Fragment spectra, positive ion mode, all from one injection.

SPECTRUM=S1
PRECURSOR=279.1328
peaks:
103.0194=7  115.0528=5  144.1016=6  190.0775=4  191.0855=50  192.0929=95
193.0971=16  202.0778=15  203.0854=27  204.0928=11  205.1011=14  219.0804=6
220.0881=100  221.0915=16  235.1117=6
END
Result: Formula candidates: C11H23N2O4S+ (score 0.21, explains 97%). RT = 3.5 min

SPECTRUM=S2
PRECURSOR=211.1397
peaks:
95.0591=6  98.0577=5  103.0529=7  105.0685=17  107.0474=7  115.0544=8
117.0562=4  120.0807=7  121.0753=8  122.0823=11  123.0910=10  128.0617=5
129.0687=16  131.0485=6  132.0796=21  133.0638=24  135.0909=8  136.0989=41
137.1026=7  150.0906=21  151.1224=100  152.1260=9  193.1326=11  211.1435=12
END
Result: Ion C11H19N2O2+, likely [M+H]+ of C11H18N2O2; structure open. RT = 1.9 min.
Fragment ions: m/z 95.0591 C5H7N2+; m/z 98.0577 C5H8NO+; m/z 103.0529 C8H7+; m/z 105.0685 C8H9+; m/z 107.0474 C7H7O+; m/z 115.0544 C9H7+; m/z 120.0807 C8H10N+; m/z 121.0753 C7H9N2+; m/z 123.0910 C7H11N2+; m/z 129.0687 C10H9+; m/z 132.0796 C9H10N+; m/z 133.0638 C9H9O+; m/z 135.0909 C8H11N2+; m/z 150.0906 C9H12NO+; m/z 151.1224 C9H15N2+; m/z 193.1326 C11H17N2O+; m/z 211.1435 C11H19N2O2+ precursor

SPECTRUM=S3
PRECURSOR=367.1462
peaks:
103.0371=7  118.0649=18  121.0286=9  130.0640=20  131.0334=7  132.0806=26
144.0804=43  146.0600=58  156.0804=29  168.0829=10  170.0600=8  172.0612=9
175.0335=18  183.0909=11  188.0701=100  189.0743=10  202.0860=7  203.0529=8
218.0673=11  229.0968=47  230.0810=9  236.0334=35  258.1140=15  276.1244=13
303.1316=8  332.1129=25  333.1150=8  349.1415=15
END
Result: [M+H]+ of C17H22N2O7; best candidate, uncertain: 1-beta-D-Glucopyranosyl-L-tryptophan, NC(Cc1cn(C2OC(CO)C(O)C(O)C2O)c2ccccc12)C(=O)O. Likely class: Nucleoside and nucleotide analogues. RT = 1.8 min.
Structure candidates for C17H22N2O7 [M+H]+, most likely first: 1-beta-D-Glucopyranosyl-L-tryptophan, NC(Cc1cn(C2OC(CO)C(O)C(O)C2O)c2ccccc12)C(=O)O, p=0.69; Tryptophan 2-C-mannoside, NC(Cc1c(C2OC(CO)C(O)C(O)C2O)[nH]c2ccccc12)C(=O)O, p=0.09; something else, p=0.22
Fragment ions: m/z 103.0371 C4H7O3+; m/z 118.0649 C8H8N+; m/z 121.0286 C7H5O2+; m/z 130.0640 C9H8N+; m/z 131.0334 C5H7O4+; m/z 132.0806 C9H10N+; m/z 144.0804 C10H10N+; m/z 146.0600 C9H8NO+; m/z 156.0804 C11H10N+; m/z 170.0600 C11H8NO+; m/z 172.0612 C7H10NO4+; m/z 175.0335 C5H7N2O5+; m/z 183.0909 C12H11N2+; m/z 188.0701 C11H10NO2+; m/z 202.0860 C12H12NO2+; m/z 203.0529 C8H11O6+; m/z 229.0968 C13H13N2O2+; m/z 230.0810 C13H12NO3+; m/z 258.1140 C15H16NO3+; m/z 276.1244 C15H18NO4+; m/z 303.1316 C16H19N2O4+; m/z 332.1129 C17H18NO6+; m/z 349.1415 C17H21N2O6+

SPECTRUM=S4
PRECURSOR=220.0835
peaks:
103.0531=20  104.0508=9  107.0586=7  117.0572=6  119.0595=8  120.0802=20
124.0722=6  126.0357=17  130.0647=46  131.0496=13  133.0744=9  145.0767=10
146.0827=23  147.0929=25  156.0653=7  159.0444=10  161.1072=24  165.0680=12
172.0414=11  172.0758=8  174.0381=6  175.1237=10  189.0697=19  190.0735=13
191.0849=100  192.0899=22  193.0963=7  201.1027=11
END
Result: Losses from the precursor: CH2O to 190.0735, C2H2O3 to 146.0827. RT = 1.9 min

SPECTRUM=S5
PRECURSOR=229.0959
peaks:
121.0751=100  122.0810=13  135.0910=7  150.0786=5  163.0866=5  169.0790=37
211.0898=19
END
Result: Tentative composition C13H13N2O2+. RT = 1.8 min.
Fragment ions: m/z 121.0751 C7H9N2+; m/z 163.0866 C9H11N2O+

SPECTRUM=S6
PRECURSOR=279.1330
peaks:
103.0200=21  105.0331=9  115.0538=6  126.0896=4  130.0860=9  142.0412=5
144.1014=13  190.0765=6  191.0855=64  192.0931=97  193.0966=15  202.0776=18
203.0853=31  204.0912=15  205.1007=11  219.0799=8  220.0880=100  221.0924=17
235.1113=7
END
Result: Formula candidates: C11H23N2O4S+ (score 0.24, explains 98%). RT = 3.6 min

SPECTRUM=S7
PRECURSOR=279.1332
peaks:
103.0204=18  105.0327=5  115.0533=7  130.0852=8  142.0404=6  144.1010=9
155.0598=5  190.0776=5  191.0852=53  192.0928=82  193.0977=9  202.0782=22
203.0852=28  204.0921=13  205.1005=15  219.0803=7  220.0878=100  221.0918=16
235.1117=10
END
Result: Formula candidates: C19H19O2+ (score 0.18, explains 73%). RT = 3.5 min

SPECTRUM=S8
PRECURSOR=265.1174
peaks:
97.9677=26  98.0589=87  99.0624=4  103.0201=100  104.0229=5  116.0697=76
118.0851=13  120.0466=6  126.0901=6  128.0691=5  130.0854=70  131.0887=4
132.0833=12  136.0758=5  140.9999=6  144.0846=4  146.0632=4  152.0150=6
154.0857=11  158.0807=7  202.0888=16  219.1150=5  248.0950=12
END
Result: Formula candidates: C10H21N2O4S+ (score 0.27, explains 100%). Fragments with one fitting formula: 118.0851 C5H12NO2+, 116.0697 C5H10NO2+. RT = 1.9 min

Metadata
Species: Photorhabdus or Xenorhabdus
Acquired on: impact
Preparation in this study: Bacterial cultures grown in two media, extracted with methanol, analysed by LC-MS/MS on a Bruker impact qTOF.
Method: Bruker impact qTOF LC-MS/MS
Material: bacterial culture extract
Extract: methanol
Study: PhotoXeno Thai screen
MassIVE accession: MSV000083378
